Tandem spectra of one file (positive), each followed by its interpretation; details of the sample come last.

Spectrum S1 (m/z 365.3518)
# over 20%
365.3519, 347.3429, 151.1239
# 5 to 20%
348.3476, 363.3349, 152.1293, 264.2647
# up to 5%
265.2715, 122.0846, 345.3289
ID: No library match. Candidate ion formulas, none certain: C23H45N2O+ 0.95. Top candidate: [M+H]+ of C23H44N2O. If C23H45N2O+: main product ions: 347.3429 C23H43N2+, 151.1239 C9H15N2+. Neutral losses: H2O to 347.3429. Eluted at 8.2 min.

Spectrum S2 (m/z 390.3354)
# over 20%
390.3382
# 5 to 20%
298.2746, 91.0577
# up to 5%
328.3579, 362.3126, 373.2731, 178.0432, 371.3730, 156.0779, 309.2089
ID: Tentative composition C25H44NO2+. A better scan would help confirm this. Eluted at 7.2 min.

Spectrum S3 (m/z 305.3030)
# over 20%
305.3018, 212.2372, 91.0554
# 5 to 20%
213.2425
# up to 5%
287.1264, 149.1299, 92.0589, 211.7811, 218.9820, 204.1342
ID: Benzododecinium, CCCCCCCCCCCC[N+](C)(C)Cc1ccccc1 or a close isomer (C21H38N, [M]+). Likely class: Benzene and substituted derivatives. What was isolated is the M+1 isotope of that ion. Confidence 0.92. Eluted at 7.5 min.

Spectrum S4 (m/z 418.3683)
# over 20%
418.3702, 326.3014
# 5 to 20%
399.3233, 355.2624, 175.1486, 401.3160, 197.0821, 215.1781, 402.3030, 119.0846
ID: Tentative composition C27H48NO2+. Eluted at 8.1 min.

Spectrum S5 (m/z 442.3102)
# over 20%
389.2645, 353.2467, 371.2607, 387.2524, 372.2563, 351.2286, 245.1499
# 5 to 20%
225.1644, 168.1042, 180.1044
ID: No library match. No confident formula. Eluted at 5.1 min.

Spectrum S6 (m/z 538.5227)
# over 20%
264.2695 [C18H34N+], 520.5104 [C34H66NO2+ (H2O lost)], 521.5132, 282.2788 [C18H36NO+]
# 5 to 20%
265.2669, 502.5020 [C34H64NO+ (2 H2O lost)], 283.2851, 95.0877, 263.7302, 536.5746
ID: Likely the lipid Cer 34:1;O2 (C34H67NO3, [M+H]+). A better scan would help confirm this. Confidence 0.80. Eluted at 13.8 min.

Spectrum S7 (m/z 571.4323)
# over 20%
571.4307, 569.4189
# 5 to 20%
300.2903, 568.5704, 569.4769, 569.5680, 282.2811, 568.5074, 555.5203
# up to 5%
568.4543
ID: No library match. Candidate ion formulas, none certain: C31H59N2O7+ 0.11. Eluted at 12.8 min.

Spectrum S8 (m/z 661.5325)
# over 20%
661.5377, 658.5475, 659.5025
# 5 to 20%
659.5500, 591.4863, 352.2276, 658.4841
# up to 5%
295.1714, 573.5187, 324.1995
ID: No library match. No confident formula. Eluted at 14.3 min.

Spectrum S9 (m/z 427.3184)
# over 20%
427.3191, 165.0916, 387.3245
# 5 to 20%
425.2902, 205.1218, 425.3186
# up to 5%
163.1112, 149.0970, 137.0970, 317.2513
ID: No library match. No confident formula. Fragments with one fitting formula: 149.0970 C10H13O+, 137.0970 C9H13O+. Eluted at 10.4 min.

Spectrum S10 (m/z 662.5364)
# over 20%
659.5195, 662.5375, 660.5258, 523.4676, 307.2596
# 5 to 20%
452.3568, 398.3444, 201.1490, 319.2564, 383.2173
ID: Tentative composition C40H72NO6+. A better scan would help confirm this. Eluted at 12.6 min.

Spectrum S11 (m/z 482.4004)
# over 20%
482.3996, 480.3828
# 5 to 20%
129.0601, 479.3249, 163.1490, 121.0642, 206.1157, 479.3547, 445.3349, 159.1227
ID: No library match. Candidate ion formulas, none certain: C32H52NO2+ 0.33. Fragments with one fitting formula: 163.1490 C12H19+. Eluted at 9.3 min.

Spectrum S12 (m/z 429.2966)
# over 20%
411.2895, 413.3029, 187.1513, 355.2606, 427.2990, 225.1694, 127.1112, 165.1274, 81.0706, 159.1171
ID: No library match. No confident formula. Fragments with one fitting formula: 159.1171 C12H15+, 81.0706 C6H9+. Eluted at 6.2 min.

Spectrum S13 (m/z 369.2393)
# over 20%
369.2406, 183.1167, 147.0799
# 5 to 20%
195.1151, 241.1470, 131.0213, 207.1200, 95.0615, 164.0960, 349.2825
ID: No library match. No confident formula. Fragments with one fitting formula: 95.0615 C5H7N2+. Eluted at 7.2 min.

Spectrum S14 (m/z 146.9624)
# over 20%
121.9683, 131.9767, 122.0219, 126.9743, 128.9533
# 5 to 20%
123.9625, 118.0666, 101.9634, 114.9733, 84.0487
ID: Likely inorganic or metal-containing ion. Confidence 0.65. Eluted at 15.0 min.

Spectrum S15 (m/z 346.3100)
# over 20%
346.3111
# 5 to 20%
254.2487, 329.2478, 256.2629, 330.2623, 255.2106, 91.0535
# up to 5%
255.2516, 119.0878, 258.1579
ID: Tentative composition C23H40NO+. Eluted at 6.1 min.

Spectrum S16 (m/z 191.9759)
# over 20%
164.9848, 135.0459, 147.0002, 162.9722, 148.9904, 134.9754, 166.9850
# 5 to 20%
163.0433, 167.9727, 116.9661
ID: Likely inorganic or metal-containing ion. Confidence 0.65. Eluted at 15.0 min.

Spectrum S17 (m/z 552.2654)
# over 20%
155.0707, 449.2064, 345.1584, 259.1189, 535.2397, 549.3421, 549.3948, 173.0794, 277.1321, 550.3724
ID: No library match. No confident formula. Neutral losses: NH3 to 535.2397. Eluted at 5.3 min.

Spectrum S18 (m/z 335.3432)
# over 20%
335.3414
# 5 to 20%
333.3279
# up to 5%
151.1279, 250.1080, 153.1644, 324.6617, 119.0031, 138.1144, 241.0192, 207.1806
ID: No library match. No confident formula. Fragments with one fitting formula: 153.1644 C11H21+. Eluted at 9.0 min.

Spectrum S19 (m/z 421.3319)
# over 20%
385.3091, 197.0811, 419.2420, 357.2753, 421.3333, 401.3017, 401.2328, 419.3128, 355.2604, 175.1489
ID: Tentative composition C26H45O4+. Eluted at 8.2 min.

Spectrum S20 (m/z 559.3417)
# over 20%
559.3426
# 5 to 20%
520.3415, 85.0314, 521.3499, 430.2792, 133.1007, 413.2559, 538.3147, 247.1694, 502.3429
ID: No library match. No confident formula. Fragments with one fitting formula: 133.1007 C10H13+. Eluted at 6.4 min.

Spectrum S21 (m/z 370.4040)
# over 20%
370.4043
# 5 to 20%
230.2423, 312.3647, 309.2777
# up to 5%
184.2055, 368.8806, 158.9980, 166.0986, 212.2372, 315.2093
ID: Tentative composition C24H52NO+. Eluted at 8.8 min.

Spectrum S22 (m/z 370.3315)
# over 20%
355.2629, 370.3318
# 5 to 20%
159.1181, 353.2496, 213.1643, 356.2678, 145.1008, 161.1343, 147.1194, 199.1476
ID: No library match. No confident formula. Fragments with one fitting formula: 159.1181 C12H15+, 145.1008 C11H13+. Eluted at 4.9 min.

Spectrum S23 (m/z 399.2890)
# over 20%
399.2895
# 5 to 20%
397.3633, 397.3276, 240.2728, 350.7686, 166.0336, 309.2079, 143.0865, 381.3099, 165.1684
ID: Tentative composition C26H39O3+. Eluted at 9.7 min.

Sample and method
Species: Mus musculus
Instrument: maXis
Preparation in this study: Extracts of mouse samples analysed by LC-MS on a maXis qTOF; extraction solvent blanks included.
This injection: model: STAM; genotype: wild type
Study: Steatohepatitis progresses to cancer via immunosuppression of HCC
